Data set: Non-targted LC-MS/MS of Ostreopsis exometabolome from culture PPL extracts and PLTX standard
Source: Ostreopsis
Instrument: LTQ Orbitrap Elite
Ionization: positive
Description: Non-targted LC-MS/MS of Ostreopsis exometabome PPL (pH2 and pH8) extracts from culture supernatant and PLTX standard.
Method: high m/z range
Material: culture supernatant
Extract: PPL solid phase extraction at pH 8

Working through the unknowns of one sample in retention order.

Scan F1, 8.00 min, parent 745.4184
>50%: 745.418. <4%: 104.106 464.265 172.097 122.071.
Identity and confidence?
Tentative composition C32H66NaO17+. This ion alone may not settle the call.

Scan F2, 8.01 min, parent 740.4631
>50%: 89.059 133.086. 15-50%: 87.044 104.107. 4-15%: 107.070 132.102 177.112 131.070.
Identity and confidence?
Likely HO-PEG16-OH, OCCOCCOCCOCCOCCOCCOCCOCCOCCOCCOCCOCCOCCOCCOCCOCCO (C32H66O17, [M+NH4]+). Class: Organooxygen compounds.
Candidates for C32H66O17 [M+NH4]+, with the chance of each: 83% HO-PEG16-OH, OCCOCCOCCOCCOCCOCCOCCOCCOCCOCCOCCOCCOCCOCCOCCOCCO; 17% not listed
Annotated peaks: 87.044: C4H7O2+; 89.059: C4H9O2+ (*CCOCCO); 107.070: C4H11O3+ (*OCCOCCO); 131.070: C6H11O3+; 133.086: C6H13O3+ (*CCOCCOCCO); 177.112: C8H17O4+ (*CCOCCOCCOCCO)

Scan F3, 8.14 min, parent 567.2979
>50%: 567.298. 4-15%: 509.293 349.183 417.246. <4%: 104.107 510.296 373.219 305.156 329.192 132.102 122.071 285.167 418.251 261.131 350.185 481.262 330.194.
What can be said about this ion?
By mass alone: 132.102 C6H14NO2+, 122.071 C6H8N3+, 104.107 C5H14NO+.

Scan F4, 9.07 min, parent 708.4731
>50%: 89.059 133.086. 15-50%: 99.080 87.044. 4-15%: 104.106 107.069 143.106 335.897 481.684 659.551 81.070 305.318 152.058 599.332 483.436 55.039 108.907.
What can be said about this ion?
Likely formula C32H66O15 ([M+NH4]+, ion C32H70NO15+). Class: Organooxygen compounds.
Candidates for C32H66O15 [M+NH4]+, with the chance of each: 33% CCCCOCCOCCOCCOCCOCCOCCOCCOCCOCCOCCOCCOCCOCCOCCO; 67% not listed
Annotated peaks: 81.070: C6H9+; 87.044: C4H7O2+; 89.059: C4H9O2+; 99.080: C6H11O+; 107.069: C4H11O3+; 133.086: C6H13O3+; 143.106: C8H15O2+; 305.318: C22H41+

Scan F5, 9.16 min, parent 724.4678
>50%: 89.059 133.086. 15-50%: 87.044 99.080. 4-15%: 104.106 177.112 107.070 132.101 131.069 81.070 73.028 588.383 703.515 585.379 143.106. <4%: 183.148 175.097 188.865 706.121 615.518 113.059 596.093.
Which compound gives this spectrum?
Likely formula C32H66O16 ([M+NH4]+, ion C32H70NO16+). Class: Organooxygen compounds.
Annotated peaks: 73.028: C3H5O2+; 81.070: C6H9+; 87.044: C4H7O2+; 89.059: C4H9O2+; 99.080: C6H11O+; 107.070: C4H11O3+; 131.069: C6H11O3+; 133.086: C6H13O3+; 143.106: C8H15O2+; 177.112: C8H17O4+

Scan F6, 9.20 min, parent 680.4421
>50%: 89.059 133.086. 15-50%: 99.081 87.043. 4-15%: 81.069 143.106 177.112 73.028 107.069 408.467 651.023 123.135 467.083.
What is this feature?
[M+NH4]+ of C30H62O15; a weak lead is OCCOCCOCCOCCOCCOCCOCCCCOCCOCCOCCOCCOCCOCCOCCO or something close to it. Class: Organooxygen compounds.
Candidates for C30H62O15 [M+NH4]+, with the chance of each: 30% CCOCCOCCOCCOCCOCCOCCOCCOCCOCCOCCOCCOCCOCCOCCO; 17% OCCOCCOCCOCCOCCOCCOCCCCOCCOCCOCCOCCOCCOCCOCCO; 53% not listed
Annotated peaks: 73.028: C3H5O2+; 81.069: C6H9+; 87.043: C4H7O2+; 89.059: C4H9O2+; 99.081: C6H11O+; 107.069: C4H11O3+; 133.086: C6H13O3+; 143.106: C8H15O2+; 177.112: C8H17O4+

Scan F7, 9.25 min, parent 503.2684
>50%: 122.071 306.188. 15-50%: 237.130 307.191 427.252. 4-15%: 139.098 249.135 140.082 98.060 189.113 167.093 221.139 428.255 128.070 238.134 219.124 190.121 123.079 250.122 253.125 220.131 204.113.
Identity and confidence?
Candidate ion formulas, none certain: C26H39N4O4S+, score 0.09. By mass alone: 128.070 C6H10NO2+, 122.071 C6H8N3+.

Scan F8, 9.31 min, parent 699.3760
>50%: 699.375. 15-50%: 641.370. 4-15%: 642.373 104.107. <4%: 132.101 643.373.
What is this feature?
Candidate ion formulas, none certain: C43H50F3N2O3+, score 0.84. Top candidate: [M+H]+ of C43H49F3N2O3. If C43H50F3N2O3+: fragment formulas: 641.370 C41H48F3N2O+, 132.101 C6H14NO2+, 104.107 C5H14NO+.

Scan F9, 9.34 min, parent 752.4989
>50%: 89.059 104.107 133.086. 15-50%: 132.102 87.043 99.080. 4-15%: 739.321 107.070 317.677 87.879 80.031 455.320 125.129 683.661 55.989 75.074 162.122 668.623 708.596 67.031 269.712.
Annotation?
Candidate ion formulas, none certain: C38H74NO11S+, score 0.31. By mass alone: 133.086 C6H13O3+, 132.102 C6H14NO2+, 107.070 C4H11O3+, 104.107 C5H14NO+, 89.059 C4H9O2+, 87.043 C4H7O2+.

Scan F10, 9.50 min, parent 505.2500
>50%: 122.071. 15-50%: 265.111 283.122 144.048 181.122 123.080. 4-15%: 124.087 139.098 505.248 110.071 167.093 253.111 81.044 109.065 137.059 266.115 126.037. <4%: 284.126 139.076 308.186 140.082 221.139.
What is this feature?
By mass alone: 139.098 C6H11N4+, 122.071 C6H8N3+, 110.071 C5H8N3+, 109.065 C7H9O+, 81.044 C4H5N2+.

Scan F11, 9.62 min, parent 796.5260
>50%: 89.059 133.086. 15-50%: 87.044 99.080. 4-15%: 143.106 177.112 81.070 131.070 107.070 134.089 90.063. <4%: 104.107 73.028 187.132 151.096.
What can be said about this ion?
Tentative composition C36H78NO17+.
Annotated peaks: 81.070: C6H9+; 87.044: C4H7O2+; 89.059: C4H9O2+; 99.080: C6H11O+; 107.070: C4H11O3+; 131.070: C6H11O3+; 133.086: C6H13O3+; 143.106: C8H15O2+; 177.112: C8H17O4+

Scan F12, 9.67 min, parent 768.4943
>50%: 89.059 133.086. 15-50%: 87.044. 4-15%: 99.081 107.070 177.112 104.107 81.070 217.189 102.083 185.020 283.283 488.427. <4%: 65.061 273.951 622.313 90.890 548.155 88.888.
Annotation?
Likely formula C34H70O17 ([M+NH4]+, ion C34H74NO17+). Class: Organooxygen compounds.
Candidates for C34H70O17 [M+NH4]+, with the chance of each: 7% CCC(CO)(COCCOCCOCCOCCOCCOCCOCCO)COCCOCCOCCOCCOCCOCCOCCO (in silico); 4% CCC(COCCOCCOCCOCCO)(COCCOCCOCCOCCOCCO)COCCOCCOCCOCCOCCO (in silico); 89% not listed
Annotated peaks: 81.070: C6H9+; 87.044: C4H7O2+; 89.059: C4H9O2+; 99.081: C6H11O+; 107.070: C4H11O3+; 133.086: C6H13O3+; 177.112: C8H17O4+

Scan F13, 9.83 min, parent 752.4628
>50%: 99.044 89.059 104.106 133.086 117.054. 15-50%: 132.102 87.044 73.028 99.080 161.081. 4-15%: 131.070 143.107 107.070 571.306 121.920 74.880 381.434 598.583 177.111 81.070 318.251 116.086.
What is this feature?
Tentative composition C33H70NO17+.
Annotated peaks: 73.028: C3H5O2+; 81.070: C6H9+; 87.044: C4H7O2+; 89.059: C4H9O2+; 99.044: C5H7O2+; 99.080: C6H11O+; 107.070: C4H11O3+; 117.054: C5H9O3+; 131.070: C6H11O3+; 133.086: C6H13O3+; 143.107: C8H15O2+; 161.081: C7H13O4+; 177.111: C8H17O4+

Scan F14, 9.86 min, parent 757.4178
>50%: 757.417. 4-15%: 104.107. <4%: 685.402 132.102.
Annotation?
Tentative composition C33H66NaO17+. This ion alone may not settle the call.

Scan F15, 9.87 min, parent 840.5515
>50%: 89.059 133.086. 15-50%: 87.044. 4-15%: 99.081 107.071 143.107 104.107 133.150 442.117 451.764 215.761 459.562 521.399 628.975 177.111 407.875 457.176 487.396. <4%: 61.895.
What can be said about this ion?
Tentative composition C38H82NO18+.
Annotated peaks: 87.044: C4H7O2+; 89.059: C4H9O2+; 99.081: C6H11O+; 107.071: C4H11O3+; 133.086: C6H13O3+; 143.107: C8H15O2+; 177.111: C8H17O4+

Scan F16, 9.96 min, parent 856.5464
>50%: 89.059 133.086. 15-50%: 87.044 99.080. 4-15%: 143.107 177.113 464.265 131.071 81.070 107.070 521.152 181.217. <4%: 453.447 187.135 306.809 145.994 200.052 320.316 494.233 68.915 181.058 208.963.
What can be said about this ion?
Tentative composition C38H82NO19+. Class: Organooxygen compounds.
Candidates for C38H78O19 [M+NH4]+, with the chance of each: 8% CCC(CO)(COCCOCCOCCOCCOCCOCCOCCOCCO)COCCOCCOCCOCCOCCOCCOCCOCCO (in silico); 4% OCCOCCOCCOCCOCCOCCOCCOCCOCCCCOCCOCCOCCOCCOCCOCCOCCOCCOCCO; 88% not listed
Annotated peaks: 81.070: C6H9+; 87.044: C4H7O2+; 89.059: C4H9O2+; 99.080: C6H11O+; 107.070: C4H11O3+; 131.071: C6H11O3+; 133.086: C6H13O3+; 143.107: C8H15O2+; 464.265: C25H38NO7+

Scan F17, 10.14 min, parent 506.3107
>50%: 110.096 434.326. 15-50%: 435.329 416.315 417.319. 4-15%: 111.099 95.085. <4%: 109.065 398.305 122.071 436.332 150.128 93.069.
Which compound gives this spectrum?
Tentative composition C28H44NO7+.
Annotated peaks: 95.085: C7H11+; 110.096: C7H12N+; 416.315: C26H42NO3+ loss of C2H2O4; 434.326: C26H44NO4+ loss of C2O3

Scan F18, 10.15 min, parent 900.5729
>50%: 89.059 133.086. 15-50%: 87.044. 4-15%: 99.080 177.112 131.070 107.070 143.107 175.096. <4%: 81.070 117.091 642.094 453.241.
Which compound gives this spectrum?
Tentative composition C40H86NO20+.
Annotated peaks: 87.044: C4H7O2+; 89.059: C4H9O2+; 99.080: C6H11O+; 107.070: C4H11O3+; 131.070: C6H11O3+; 133.086: C6H13O3+; 143.107: C8H15O2+; 175.096: C8H15O4+; 177.112: C8H17O4+

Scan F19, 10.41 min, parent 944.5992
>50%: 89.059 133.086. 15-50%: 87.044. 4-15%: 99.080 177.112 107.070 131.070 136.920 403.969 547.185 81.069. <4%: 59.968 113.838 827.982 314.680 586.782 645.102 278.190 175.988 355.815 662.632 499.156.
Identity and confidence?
Tentative composition C42H90NO21+.
Annotated peaks: 81.069: C6H9+; 87.044: C4H7O2+; 89.059: C4H9O2+; 99.080: C6H11O+; 107.070: C4H11O3+; 131.070: C6H11O3+; 133.086: C6H13O3+; 177.112: C8H17O4+

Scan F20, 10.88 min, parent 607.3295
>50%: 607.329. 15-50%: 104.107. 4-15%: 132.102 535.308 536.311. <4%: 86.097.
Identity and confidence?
By mass alone: 132.102 C6H14NO2+, 104.107 C5H14NO+, 86.097 C5H12N+.

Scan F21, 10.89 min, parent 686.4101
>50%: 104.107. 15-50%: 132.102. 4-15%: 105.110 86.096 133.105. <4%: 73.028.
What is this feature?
Candidate ion formulas, none certain: C35H60NO12+, score 0.49. By mass alone: 132.102 C6H14NO2+, 104.107 C5H14NO+.

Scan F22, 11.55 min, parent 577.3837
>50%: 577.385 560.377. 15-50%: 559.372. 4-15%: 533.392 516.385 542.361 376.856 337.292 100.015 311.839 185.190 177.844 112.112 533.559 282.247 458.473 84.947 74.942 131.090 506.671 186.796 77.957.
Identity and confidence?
Mass differences fit H2O to 559.372, CO2 to 533.392. By mass alone: 112.112 C7H14N+.
